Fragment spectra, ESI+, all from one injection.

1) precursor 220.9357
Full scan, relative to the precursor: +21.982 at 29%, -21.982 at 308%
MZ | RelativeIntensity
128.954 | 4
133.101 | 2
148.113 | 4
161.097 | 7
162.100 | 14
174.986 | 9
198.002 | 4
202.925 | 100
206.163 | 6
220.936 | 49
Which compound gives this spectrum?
Reads as inorganic or metal-containing ion. Estimated probability 0.80. tR 19.1 min. CE 40.

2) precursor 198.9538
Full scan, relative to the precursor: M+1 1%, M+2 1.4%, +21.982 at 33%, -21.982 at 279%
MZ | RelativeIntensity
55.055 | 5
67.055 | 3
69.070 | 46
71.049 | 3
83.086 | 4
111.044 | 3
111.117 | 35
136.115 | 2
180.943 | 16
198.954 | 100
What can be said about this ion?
Composition CH6NaO6P2+; not identified further. tR 19.1 min. CE 40.

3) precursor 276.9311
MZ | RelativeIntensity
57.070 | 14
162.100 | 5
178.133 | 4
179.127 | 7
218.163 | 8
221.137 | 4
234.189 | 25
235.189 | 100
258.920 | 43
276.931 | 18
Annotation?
Reads as inorganic or metal-containing ion. This scan alone may not settle the call. Estimated probability 0.78. The spectrum may be mixed. tR 19.1 min. CE 40.

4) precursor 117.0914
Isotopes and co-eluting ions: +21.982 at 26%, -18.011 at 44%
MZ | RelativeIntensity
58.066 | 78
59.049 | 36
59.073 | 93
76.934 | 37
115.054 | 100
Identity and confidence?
Tentative composition C6H13O2+. Possibly formed in the source. Much of the strong signal is not assigned to this ion. tR 19.1 min. CE 40.

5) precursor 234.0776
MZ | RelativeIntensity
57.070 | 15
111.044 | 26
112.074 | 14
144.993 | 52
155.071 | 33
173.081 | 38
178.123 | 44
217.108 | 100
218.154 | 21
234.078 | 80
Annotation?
Tentative composition C7H17NNaO4S+. The spectrum may be mixed. tR 19.1 min. CE 40.

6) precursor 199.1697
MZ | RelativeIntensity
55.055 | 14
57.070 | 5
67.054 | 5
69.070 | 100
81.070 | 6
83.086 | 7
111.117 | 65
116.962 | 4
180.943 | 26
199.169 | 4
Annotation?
Likely formula C12H22O2 ([M+H]+, ion C12H23O2+). Estimated probability 0.87. The spectrum may be mixed. tR 19.2 min. CE 40.
Annotated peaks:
- 55.055 C4H7+
- 57.070 C4H9+
- 67.054 C5H7+
- 69.070 C5H9+
- 81.070 C6H9+
- 83.086 C6H11+
- 111.117 C8H15+ (loss of C4H8O2)
- 199.169 precursor

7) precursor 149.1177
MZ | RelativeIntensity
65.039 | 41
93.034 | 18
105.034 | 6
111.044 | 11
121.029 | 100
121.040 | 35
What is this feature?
Tentative composition C7H17O3+. The spectrum may be mixed. tR 19.2 min. CE 40.

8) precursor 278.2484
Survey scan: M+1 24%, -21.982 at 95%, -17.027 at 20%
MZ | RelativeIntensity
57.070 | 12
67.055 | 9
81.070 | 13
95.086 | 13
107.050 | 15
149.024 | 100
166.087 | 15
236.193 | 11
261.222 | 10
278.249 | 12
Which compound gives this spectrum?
Tentative composition C18H32NO+. Much of the strong signal is not assigned to this ion. tR 19.2 min. CE 40.

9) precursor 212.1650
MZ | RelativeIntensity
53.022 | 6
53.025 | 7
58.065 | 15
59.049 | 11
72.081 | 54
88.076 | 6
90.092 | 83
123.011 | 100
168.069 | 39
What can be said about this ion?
Tentative composition C12H22NO2+. Estimated probability 0.78. The spectrum may be mixed. tR 19.2 min. CE 40.
Annotated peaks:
- 58.065 C3H8N+
- 59.049 C3H7O+
- 72.081 C4H10N+
- 88.076 C4H10NO+
- 90.092 C4H12NO+

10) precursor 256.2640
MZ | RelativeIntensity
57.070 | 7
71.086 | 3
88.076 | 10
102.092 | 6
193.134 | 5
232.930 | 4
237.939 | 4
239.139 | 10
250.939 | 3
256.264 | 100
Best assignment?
Composition C16H34NO+; not identified further. The spectrum may be mixed. tR 19.2 min. CE 40.

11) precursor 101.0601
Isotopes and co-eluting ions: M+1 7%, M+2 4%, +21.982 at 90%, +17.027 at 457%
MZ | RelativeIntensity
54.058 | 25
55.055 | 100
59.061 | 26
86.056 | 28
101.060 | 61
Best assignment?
Likely formula C5H8O2 ([M+H]+, ion C5H9O2+). Estimated probability 0.78. tR 19.2 min. CE 40.
Candidates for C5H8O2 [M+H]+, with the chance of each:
- Tiglic acid, CC=C(C)C(=O)O (0.28)
- 3,3-Dimethylacrylic acid, CC(C)=CC(=O)O (0.08)
- Acetylacetone, CC(=O)CC(C)=O (0.04)
- something else (0.60)
Annotated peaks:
- 55.055 C4H7+ (loss of CH2O2)
- 101.060 precursor

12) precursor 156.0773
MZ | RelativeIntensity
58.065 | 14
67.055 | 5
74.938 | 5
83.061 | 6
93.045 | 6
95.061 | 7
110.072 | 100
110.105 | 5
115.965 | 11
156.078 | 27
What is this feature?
[M+H]+ of C6H9N3O2; best candidate, uncertain: histidine, NC(Cc1c[nH]cn1)C(=O)O. Class: Carboxylic acids and derivatives. Estimated probability 0.53. The spectrum may be mixed. tR 19.2 min. CE 40.
Candidates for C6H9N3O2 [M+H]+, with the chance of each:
- histidine, NC(Cc1c[nH]cn1)C(=O)O (0.53)
- something else (0.47)
Annotated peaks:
- 58.065 C3H8N+ (loss of C3H2N2O2)
- 67.055 C5H7+ (loss of CH3N3O2)
- 83.061 C4H7N2+ (loss of C2H3NO2)
- 93.045 C5H5N2+ (loss of CH5NO2)
- 95.061 C5H7N2+ (loss of CH3NO2)
- 110.072 C5H8N3+ (loss of CH2O2)
- 156.078 precursor

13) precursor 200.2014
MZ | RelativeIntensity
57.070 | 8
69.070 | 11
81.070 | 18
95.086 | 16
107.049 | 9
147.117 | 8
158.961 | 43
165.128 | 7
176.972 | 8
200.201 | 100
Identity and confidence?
Likely formula C12H25NO ([M+H]+, ion C12H26NO+). The spectrum may be mixed. tR 19.2 min. CE 40.

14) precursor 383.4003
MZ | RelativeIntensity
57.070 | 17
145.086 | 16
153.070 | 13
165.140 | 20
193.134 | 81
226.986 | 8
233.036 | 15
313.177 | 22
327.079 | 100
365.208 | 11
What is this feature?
By mass alone: 165.140 C10H17N2+, 145.086 C7H13O3+, 57.070 C4H9+. The spectrum may be mixed. tR 19.2 min. CE 40.

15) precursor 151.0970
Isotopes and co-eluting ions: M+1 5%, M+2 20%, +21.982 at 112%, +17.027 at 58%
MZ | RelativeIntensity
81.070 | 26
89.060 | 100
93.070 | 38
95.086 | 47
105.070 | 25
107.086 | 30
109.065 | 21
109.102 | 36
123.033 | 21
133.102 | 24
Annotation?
[M+H]+ of C6H14O4; a weak lead is Triethylene glycol, OCCOCCOCCO or something close to it. tR 19.2 min. CE 40.

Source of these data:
Mass spectrometer: Thermo Q Exactive HF-X Orbitrap
Run type: pooled QC
Method: positive ion data-dependent MS/MS
Sample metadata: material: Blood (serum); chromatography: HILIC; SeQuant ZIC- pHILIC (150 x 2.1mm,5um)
Project: Aromatic Microbial Metabolite Hippuric Acid Potentiates Pro-Inflammatory Responses in Macrophages through TLR-MyD88 Signaling and Lipid Remodeling - Non-targeted metabolomics of C57BL/6 mice infected with Escherichia coli
